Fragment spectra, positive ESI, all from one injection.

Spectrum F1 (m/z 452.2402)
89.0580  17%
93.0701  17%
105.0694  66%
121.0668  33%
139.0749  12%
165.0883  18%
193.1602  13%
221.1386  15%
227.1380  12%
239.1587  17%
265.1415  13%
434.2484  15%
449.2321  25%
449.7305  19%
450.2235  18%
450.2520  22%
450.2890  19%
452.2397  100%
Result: By mass alone: 105.0694 C8H9+, 93.0701 C7H9+. Retention 5.2 min.

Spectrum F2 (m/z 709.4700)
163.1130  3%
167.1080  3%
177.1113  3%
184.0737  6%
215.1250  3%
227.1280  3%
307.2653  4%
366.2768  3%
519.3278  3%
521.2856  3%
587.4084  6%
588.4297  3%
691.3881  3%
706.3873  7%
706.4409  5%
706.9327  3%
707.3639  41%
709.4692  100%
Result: No confident match or formula. Retention 5.7 min.

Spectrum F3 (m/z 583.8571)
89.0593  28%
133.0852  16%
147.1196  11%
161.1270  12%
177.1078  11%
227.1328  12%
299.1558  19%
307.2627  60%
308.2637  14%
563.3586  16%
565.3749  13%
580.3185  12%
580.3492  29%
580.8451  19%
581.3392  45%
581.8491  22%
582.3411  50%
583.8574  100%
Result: By mass alone: 89.0593 C4H9O2+. Commonly read as 89.0593 (polyethylene glycol unit), though other structures fit. Retention 5.8 min.

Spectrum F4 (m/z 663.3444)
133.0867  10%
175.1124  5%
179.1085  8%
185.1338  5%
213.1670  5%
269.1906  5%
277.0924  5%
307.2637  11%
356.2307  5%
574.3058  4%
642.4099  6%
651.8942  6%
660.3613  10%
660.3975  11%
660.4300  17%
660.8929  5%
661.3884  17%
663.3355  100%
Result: Not annotated. Retention 5.9 min.

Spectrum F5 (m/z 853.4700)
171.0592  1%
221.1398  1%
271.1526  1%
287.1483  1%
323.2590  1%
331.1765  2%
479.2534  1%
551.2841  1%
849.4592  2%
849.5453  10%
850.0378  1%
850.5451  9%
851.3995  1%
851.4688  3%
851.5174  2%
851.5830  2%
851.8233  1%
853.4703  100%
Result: Not annotated. Retention 6.0 min.
